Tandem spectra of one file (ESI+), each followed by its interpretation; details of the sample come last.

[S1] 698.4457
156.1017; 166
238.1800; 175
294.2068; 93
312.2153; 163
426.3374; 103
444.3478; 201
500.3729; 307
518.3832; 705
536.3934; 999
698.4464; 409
Precursor loses C6H10O5 to 536.3934, C6H12O6 to 518.3832. Low-mass fragments fit 156.1017 C8H14NO2+. Observed at 834 s.

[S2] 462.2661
126.0216; 725 "C2H8NO3S+"
199.1476; 196 "C15H19+"
208.0634; 404 "C7H14NO4S+"
209.1320; 283 "C16H17+"
213.1634; 230 "C16H21+"
227.1429; 332 "C16H19O+"
227.1784; 231 "C17H23+"
319.2415; 542 "C24H31+"
337.2520; 999 "C24H33O+"
462.2658; 482 "precursor"
Tentative composition C26H40NO4S+. Observed at 836 s.

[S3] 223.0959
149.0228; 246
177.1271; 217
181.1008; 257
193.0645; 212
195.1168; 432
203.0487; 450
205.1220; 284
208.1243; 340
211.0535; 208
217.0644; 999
Ion formula C12H15O4+; adduct and structure open. This scan alone may not settle the call. Observed at 836 s.

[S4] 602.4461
69.0696; 94 "C5H9+"
83.0852; 214 "C6H11+"
89.0594; 999 "C4H9O2+"
95.0852; 117 "C7H11+"
97.1009; 345 "C7H13+"
107.0699; 89 "C4H11O3+"
109.1008; 89 "C8H13+"
111.1167; 98 "C8H15+"
133.0857; 623 "C6H13O3+"
177.1117; 90 "C8H17O4+"
Ion C29H64NO11+, likely [M+NH4]+ of C29H60O11; structure open. Observed at 839 s.
Candidates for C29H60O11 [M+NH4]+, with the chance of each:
CCCCCCCCCCCCC(OO)OCCOCCOCCOCCOCCOCCOCCOCCO: 0.17
OCCCCCCCCCCCOCCOCCOCCOCCOCCOCCOCCOCCOCCO (in silico): 0.12
CCCCCCCCCC(O)COCCOCCOCCOCCOCCOCCOCCOCCOCCO: 0.07
none of these: 0.64

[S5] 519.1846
149.0231; 999 "C8H5O3+"
189.0542; 144 "C11H9O3+"
193.0492; 430 "C10H9O4+"
207.0648; 197 "C11H11O4+"
233.0806; 39
255.0858; 71 "C12H15O6+"
295.1170; 92 "C15H19O6+"
309.1331; 50 "C16H21O6+"
341.0648; 263 "C18H13O7+"
385.0912; 70 "C20H17O8+"
Tentative composition C26H31O11+. Observed at 840 s.

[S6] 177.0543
121.0281; 23
149.0230; 999 "C8H5O3+ (loss of C2H4)"
[M+H-H2O]+ of C10H10O4; best candidate, uncertain: Monoethyl phthalate, CCOC(=O)c1ccccc1C(=O)O. Observed at 841 s.
Candidates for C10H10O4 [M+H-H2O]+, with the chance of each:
Monoethyl phthalate, CCOC(=O)c1ccccc1C(=O)O: 0.63
none of these: 0.37

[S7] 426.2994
90.0546; 547 "C3H8NO2+"
172.0967; 206 "C8H14NO3+"
213.1635; 191 "C16H21+"
227.1791; 160 "C17H23+"
295.2414; 220 "C22H31+"
319.2418; 468 "C24H31+"
320.2451; 243
337.2523; 999 "C24H33O+ (loss of C3H7NO2)"
338.2557; 496
426.3001; 384 "precursor"
Ion C27H40NO3+, likely [M+H-2H2O]+ of C27H43NO5; structure open. Likely class: Steroids and steroid derivatives. Observed at 841 s.

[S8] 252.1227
196.0601; 608 "C9H10NO4+ (loss of C4H8)"
224.0913; 999 "C11H14NO4+ (loss of C2H4)"
252.1224; 524 "precursor"
[M+H]+ of C13H17NO4, probably CCOC(=O)c1cc(C(=O)OCC)c(C)nc1C. Likely class: Pyridines and derivatives. Observed at 851 s.
Candidates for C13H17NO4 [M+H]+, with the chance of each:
CCOC(=O)c1cc(C(=O)OCC)c(C)nc1C: 0.73
diethyl 2-ethylpyridine-3,5-dicarboxylate, CCOC(=O)c1cnc(CC)c(C(=O)OCC)c1: 0.08
none of these: 0.19

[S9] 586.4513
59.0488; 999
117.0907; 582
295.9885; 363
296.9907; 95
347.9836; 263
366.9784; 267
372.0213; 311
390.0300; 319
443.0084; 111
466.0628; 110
Ion C29H64NO10+, likely [M+NH4]+ of C29H60O10; structure open. Much of the strong signal is not assigned to this ion. Observed at 854 s.

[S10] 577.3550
255.0853; 44 "C12H15O6+"
287.1465; 52 "C12H24NaO6+"
323.1487; 88
345.1884; 59 "C15H30NaO7+"
363.1414; 133
461.1417; 142
487.3239; 129 "C24H48NaO8+ (loss of C3H6O3)"
505.3346; 999 "C24H50NaO9+ (loss of C3H4O2)"
506.3382; 185
577.3556; 805 "precursor"
Ion C27H54NaO11+, likely [M+Na]+ of C27H54O11; structure open. Observed at 860 s.
Candidates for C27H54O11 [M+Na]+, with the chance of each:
CC(O)COC(C)COC(C)COC(C)COC(C)COC(C)COC(C)COC(C)COCCC(=O)O: 0.29
CCCCCCCCOCCOCCOCCOCCOCCOCCOCCOCCOCCC(=O)O: 0.27
none of these: 0.44

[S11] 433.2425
98.9840; 67
101.0597; 51 "C5H9O2+"
111.0439; 77 "C6H7O2+"
129.0545; 205 "C6H9O3+"
155.0702; 999 "C8H11O3+"
159.1168; 53 "C12H15+"
161.0958; 69 "C11H13O+"
173.0807; 248 "C8H13O4+"
217.1066; 100 "C10H17O5+"
361.1638; 52
Tentative composition C21H37O9+. Observed at 862 s.

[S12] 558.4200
59.0489; 999 "C3H7O+"
111.0435; 106 "C6H7O2+"
115.0751; 163 "C6H11O2+"
117.0908; 601 "C6H13O2+"
129.0544; 198 "C6H9O3+"
175.1331; 104 "C9H19O3+"
187.0964; 287 "C9H15O4+"
242.0239; 116
290.0442; 273
344.0895; 121
[M+NH4]+ of C27H56O10, probably PPG (9), CC(O)COC(C)COC(C)COC(C)COC(C)COC(C)COC(C)COC(C)COC(C)CO. Likely class: Organooxygen compounds. Observed at 866 s.
Candidates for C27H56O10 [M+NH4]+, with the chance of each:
PPG (9), CC(O)COC(C)COC(C)COC(C)COC(C)COC(C)COC(C)COC(C)COC(C)CO: 0.76
none of these: 0.24

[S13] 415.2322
69.0696; 128 "C5H9+"
83.0489; 71 "C5H7O+"
101.0594; 349 "C5H9O2+"
111.0438; 348 "C6H7O2+"
129.0544; 999 "C6H9O3+"
147.0650; 660 "C6H11O4+"
179.1065; 51 "C11H15O2+"
183.1014; 123 "C10H15O3+"
201.1119; 320 "C10H17O4+"
215.1275; 98 "C11H19O4+"
Ion C21H35O8+, likely [M+H]+ of C21H34O8; structure open. Observed at 868 s.

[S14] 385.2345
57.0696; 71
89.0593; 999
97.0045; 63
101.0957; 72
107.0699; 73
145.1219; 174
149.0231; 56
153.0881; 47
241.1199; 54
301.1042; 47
Low-mass fragments fit 145.1219 C8H17O2+, 107.0699 C4H11O3+, 101.0957 C6H13O+, 89.0593 C4H9O2+, 57.0696 C4H9+. Ranked ion formulas (unconfirmed): C17H38O7P+ (score 0.43, explains 74%); C22H34NaO4+ (score 0.10, explains 79%). Observed at 883 s.

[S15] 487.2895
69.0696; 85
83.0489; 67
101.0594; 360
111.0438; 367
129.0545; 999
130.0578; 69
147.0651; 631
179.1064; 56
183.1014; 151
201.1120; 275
Ranked ion formulas (unconfirmed): C25H43O9+ (score 0.78, explains 86%). Under C25H43O9+: main product ions: 201.1120 C10H17O4+, 183.1014 C10H15O3+, 179.1064 C11H15O2+, 147.0651 C6H11O4+, 129.0545 C6H9O3+, 111.0438 C6H7O2+, 101.0594 C5H9O2+, 83.0489 C5H7O+, 69.0696 C5H9+. Observed at 888 s.

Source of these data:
Source given for the study: environmental samples
Acquired on: Q Exactive
Preparation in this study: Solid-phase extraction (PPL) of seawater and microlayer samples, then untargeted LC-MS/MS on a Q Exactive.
Material: dissolved organic matter
Setting: seaspray mesocosm
Extract: solid-phase extraction (PPL)
Dataset: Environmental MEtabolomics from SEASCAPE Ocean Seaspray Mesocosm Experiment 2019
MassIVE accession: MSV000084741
